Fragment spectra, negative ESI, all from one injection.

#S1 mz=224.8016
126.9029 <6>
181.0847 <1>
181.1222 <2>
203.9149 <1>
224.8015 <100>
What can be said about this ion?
Likely inorganic or metal-containing ion. A better scan would help confirm this. Eluted at 7.1 min. Collision energy 25.

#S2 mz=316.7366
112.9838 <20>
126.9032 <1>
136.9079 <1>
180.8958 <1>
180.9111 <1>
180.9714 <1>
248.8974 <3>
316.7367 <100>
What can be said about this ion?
Likely inorganic or metal-containing ion. Eluted at 7.1 min. Collision energy 25.

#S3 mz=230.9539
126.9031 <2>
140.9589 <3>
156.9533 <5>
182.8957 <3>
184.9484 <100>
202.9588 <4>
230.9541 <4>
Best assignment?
Likely inorganic or metal-containing ion. Eluted at 7.2 min. Collision energy 25.

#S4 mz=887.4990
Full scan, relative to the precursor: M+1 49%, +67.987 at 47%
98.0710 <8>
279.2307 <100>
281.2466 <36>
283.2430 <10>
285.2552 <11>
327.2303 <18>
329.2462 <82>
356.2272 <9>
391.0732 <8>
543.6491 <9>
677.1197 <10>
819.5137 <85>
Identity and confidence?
Best ion formula, uncertain: C47H77NaO12P-. Eluted at 7.1 min. Collision energy 25.

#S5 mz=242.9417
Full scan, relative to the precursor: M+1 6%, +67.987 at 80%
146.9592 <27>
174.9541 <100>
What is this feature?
Likely inorganic or metal-containing ion. A better scan would help confirm this. Eluted at 7.1 min. Collision energy 25.

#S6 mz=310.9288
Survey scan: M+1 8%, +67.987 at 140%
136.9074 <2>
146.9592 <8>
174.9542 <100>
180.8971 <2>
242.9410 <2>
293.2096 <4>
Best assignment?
Likely inorganic or metal-containing ion. Eluted at 7.1 min. Collision energy 25.

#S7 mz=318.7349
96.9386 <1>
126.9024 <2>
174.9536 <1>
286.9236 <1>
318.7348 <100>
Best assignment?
Likely inorganic or metal-containing ion. Eluted at 7.2 min. Collision energy 25.

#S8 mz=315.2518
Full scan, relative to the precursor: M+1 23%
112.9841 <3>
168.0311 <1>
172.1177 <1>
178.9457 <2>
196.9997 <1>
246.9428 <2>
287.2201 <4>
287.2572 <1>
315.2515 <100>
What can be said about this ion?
Precursor loses CO to 287.2572, C2H4 to 287.2201. Composition C18H35O4-; not identified further. A better scan would help confirm this. Eluted at 7.2 min. Collision energy 25.

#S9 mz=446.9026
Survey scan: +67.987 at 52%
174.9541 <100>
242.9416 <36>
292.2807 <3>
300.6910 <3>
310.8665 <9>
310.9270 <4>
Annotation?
Likely inorganic or metal-containing ion. Eluted at 7.1 min. Collision energy 25.

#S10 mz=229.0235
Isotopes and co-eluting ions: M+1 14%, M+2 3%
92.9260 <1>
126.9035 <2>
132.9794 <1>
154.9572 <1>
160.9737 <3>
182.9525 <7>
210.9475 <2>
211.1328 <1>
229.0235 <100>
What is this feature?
Likely inorganic or metal-containing ion. Eluted at 7.2 min. Collision energy 25.

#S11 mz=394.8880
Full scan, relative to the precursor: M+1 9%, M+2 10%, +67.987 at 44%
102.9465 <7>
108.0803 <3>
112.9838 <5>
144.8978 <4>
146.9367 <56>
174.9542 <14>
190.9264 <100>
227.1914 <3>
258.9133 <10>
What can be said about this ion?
Likely inorganic or metal-containing ion. Eluted at 7.2 min. Collision energy 25.

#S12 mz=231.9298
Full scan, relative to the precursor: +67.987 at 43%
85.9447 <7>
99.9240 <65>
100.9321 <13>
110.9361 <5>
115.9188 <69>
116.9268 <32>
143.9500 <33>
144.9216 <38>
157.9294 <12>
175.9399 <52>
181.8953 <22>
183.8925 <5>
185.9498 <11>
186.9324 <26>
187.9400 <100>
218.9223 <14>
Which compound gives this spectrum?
Likely inorganic or metal-containing ion. Eluted at 7.1 min. Collision energy 25.

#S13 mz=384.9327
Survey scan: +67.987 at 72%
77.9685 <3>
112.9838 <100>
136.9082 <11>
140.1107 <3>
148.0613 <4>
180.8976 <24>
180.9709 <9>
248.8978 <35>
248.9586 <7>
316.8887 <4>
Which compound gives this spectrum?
Likely inorganic or metal-containing ion. Eluted at 7.1 min. Collision energy 25.

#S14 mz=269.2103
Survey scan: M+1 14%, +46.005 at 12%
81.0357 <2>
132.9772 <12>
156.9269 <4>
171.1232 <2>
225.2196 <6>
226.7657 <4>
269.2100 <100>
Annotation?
Precursor loses CO2 to 225.2196. Composition C16H29O3-; not identified further. A better scan would help confirm this. Eluted at 7.2 min. Collision energy 25.

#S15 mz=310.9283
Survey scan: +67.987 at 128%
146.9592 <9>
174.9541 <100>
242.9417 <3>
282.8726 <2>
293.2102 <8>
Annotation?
Likely inorganic or metal-containing ion. Eluted at 7.2 min. Collision energy 25.

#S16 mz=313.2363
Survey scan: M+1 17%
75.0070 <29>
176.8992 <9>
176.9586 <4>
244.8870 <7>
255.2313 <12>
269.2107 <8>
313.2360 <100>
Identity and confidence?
Best ion formula, uncertain: C18H33O4-. Eluted at 7.2 min. Collision energy 25.

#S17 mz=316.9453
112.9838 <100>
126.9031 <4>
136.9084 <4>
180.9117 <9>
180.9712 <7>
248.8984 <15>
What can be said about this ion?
Likely inorganic or metal-containing ion. The spectrum may be mixed. Eluted at 7.2 min. Collision energy 25.

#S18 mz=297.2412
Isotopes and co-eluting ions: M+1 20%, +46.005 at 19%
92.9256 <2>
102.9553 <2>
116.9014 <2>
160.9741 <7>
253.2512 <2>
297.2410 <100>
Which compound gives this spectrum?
Precursor loses CO2 to 253.2512. Best ion formula, uncertain: C18H33O3-. A better scan would help confirm this. Eluted at 7.2 min. Collision energy 25.

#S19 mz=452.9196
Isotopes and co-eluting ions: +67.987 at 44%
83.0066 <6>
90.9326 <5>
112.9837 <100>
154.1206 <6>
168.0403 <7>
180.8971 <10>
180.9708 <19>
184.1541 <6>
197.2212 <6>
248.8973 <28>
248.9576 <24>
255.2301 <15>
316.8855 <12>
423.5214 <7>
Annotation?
Likely inorganic or metal-containing ion. Eluted at 7.2 min. Collision energy 25.

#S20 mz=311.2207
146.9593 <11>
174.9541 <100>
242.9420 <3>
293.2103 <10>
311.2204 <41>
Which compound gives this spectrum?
Best ion formula, uncertain: C18H31O4-. Some main peaks are unassigned, so the spectrum may be mixed. The spectrum may be mixed. Eluted at 7.2 min. Collision energy 25.

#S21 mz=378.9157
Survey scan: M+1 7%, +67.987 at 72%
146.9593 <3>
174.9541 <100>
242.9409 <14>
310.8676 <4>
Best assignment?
Likely inorganic or metal-containing ion. Eluted at 7.2 min. Collision energy 25.

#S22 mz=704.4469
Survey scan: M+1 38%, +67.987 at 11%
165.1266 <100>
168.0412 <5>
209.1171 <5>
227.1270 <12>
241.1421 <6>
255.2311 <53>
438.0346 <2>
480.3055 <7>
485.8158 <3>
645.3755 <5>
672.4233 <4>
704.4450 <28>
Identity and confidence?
Probably PC 28:2;O2, C36H68NO10P, as [M-H]-. Eluted at 7.2 min. Collision energy 25.

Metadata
MS platform: Thermo Q Exactive Plus Orbitrap
This injection: method: negative mode, reversed phase C18; run type: pooled QC; material: Liver; chromatography: Reversed phase; ACQUITY UPLC CSH C18 (100 x 2.1mm,1.7um)
Title: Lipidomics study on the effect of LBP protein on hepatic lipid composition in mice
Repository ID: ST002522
